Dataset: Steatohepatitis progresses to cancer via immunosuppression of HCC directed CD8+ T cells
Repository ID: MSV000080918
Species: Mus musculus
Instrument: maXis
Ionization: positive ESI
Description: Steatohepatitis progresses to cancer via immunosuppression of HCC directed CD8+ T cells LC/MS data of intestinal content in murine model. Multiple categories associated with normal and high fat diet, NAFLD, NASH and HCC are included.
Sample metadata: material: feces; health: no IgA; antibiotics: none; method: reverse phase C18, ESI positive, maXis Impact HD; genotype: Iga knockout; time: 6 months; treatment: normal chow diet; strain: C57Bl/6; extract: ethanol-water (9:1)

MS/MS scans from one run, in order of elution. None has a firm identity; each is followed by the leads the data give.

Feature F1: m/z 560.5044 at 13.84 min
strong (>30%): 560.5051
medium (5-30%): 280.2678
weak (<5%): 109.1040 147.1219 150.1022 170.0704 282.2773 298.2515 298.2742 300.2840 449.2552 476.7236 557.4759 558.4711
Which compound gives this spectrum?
Tentative composition C36H66NO3+. A better scan would help confirm this.

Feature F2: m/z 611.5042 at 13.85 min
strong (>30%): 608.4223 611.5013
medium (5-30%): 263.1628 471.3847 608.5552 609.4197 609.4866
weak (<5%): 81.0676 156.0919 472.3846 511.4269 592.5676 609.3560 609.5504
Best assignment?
Tentative composition C40H67O4+. A better scan would help confirm this.

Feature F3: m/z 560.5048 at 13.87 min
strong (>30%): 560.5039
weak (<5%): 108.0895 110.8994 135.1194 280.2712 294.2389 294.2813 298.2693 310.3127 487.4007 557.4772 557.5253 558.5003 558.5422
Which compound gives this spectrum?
Ion formula C36H66NO3+; adduct and structure open. A better scan would help confirm this.

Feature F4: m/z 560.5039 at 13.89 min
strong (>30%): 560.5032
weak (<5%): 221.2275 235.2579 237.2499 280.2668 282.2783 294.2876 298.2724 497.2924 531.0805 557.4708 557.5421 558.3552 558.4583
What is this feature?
Ion formula C36H66NO3+; adduct and structure open. A better scan would help confirm this.

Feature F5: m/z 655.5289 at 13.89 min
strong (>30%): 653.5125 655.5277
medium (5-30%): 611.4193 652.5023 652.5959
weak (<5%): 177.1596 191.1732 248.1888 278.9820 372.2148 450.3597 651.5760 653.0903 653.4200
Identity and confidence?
Reads as inorganic or metal-containing ion. A better scan would help confirm this.

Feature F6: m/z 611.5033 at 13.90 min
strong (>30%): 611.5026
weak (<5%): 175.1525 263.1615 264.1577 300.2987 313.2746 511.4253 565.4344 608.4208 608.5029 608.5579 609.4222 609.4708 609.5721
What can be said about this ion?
Tentative composition C40H67O4+. A better scan would help confirm this.

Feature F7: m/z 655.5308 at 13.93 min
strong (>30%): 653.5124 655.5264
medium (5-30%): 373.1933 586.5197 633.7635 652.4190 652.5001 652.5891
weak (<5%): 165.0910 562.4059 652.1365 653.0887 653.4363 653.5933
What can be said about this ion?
Reads as inorganic or metal-containing ion. A better scan would help confirm this.

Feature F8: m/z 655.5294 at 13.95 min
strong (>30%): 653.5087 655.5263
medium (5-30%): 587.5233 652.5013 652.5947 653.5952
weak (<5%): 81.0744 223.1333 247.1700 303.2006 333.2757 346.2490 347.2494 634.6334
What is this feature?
Reads as inorganic or metal-containing ion. A better scan would help confirm this.

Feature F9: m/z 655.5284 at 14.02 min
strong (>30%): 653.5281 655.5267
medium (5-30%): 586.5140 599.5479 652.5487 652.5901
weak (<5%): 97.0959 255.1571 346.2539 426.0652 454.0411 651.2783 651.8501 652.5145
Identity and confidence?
Tentative composition C40H72NaO5+. A better scan would help confirm this.

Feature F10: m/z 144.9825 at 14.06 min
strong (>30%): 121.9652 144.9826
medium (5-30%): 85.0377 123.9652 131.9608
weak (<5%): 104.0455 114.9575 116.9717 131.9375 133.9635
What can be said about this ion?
Reads as inorganic or metal-containing ion.

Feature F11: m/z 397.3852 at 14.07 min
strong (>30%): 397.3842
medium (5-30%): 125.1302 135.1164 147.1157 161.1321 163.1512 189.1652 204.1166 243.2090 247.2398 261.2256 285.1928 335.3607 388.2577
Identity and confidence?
Ion formula C29H49+; adduct and structure open. A better scan would help confirm this.

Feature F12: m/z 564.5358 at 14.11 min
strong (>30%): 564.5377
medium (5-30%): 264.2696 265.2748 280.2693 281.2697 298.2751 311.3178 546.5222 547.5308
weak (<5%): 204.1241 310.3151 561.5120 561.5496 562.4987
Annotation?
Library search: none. No formula scored well. Losses from the precursor: H2O to 546.5222.

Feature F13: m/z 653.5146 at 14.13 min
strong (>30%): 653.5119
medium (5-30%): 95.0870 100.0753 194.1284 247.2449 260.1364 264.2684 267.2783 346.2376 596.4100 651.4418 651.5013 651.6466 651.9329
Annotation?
Tentative composition C40H70NaO5+. Another ion of the same compound would help confirm this.

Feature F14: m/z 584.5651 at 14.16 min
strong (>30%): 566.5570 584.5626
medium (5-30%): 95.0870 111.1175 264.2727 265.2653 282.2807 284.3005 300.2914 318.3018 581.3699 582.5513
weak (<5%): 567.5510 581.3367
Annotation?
Tentative composition C36H74NO4+.

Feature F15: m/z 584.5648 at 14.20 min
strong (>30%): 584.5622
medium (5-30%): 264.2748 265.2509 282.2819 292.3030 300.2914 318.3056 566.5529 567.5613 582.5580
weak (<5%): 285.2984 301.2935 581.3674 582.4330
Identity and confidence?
Tentative composition C36H74NO4+.

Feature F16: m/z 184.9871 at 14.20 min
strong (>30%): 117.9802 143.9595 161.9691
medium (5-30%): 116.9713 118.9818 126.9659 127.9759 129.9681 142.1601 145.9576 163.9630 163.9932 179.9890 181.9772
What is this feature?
Reads as inorganic or metal-containing ion.

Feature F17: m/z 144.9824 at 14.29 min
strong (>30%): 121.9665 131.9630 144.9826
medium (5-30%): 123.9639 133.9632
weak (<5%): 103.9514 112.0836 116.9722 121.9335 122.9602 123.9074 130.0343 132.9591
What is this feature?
Reads as inorganic or metal-containing ion.

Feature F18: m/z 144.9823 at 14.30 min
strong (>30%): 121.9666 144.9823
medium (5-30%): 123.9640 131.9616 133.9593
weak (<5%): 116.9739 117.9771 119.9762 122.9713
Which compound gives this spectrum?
Reads as inorganic or metal-containing ion.

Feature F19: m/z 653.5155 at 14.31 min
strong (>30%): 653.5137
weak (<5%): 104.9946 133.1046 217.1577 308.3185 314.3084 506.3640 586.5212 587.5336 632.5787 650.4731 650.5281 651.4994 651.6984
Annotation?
Tentative composition C40H70NaO5+. Another ion of the same compound would help confirm this.

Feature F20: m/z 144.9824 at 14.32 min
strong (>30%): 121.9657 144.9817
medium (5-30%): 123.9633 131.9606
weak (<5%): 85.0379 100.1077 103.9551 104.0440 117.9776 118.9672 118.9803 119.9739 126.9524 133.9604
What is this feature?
Reads as inorganic or metal-containing ion.

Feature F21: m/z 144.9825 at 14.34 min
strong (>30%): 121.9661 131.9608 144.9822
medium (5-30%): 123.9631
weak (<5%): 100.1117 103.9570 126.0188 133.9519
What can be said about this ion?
Reads as inorganic or metal-containing ion.

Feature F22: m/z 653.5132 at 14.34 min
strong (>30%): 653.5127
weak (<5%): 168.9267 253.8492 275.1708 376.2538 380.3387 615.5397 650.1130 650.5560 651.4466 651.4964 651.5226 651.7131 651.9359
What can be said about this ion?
Tentative composition C40H70NaO5+. Another ion of the same compound would help confirm this.

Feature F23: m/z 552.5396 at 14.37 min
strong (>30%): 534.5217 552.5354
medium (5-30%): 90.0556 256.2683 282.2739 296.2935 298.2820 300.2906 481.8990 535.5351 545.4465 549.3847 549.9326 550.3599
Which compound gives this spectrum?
Ion formula C35H70NO3+; adduct and structure open. A better scan would help confirm this.

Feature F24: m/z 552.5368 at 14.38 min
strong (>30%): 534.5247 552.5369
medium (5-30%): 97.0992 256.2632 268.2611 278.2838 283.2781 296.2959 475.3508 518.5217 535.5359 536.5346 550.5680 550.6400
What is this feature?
Likely the lipid Cer 35:1;O2 (C35H69NO3, [M+H]+).

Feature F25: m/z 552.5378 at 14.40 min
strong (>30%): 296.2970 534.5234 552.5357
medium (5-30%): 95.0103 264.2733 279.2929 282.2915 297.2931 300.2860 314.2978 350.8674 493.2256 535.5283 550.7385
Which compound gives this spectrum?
Ion formula C35H70NO3+; adduct and structure open.

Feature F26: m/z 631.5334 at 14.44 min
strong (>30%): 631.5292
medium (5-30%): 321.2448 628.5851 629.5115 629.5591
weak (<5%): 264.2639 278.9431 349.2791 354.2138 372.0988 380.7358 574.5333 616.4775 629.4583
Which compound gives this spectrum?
Tentative composition C40H71O5+. A better scan would help confirm this.

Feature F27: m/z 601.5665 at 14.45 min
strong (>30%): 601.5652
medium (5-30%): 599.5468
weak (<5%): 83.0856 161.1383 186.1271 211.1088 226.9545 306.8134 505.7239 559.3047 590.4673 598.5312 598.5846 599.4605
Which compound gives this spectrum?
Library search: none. No formula scored well. Small ions: 83.0856 C6H11+.

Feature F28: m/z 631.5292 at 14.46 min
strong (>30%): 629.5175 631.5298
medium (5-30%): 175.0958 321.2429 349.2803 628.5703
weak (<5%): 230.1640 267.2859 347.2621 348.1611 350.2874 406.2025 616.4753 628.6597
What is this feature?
Tentative composition C40H71O5+. A better scan would help confirm this.

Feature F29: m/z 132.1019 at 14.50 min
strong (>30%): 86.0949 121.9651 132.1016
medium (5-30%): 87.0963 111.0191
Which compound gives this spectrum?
Ion formula C6H14NO2+; adduct and structure open.
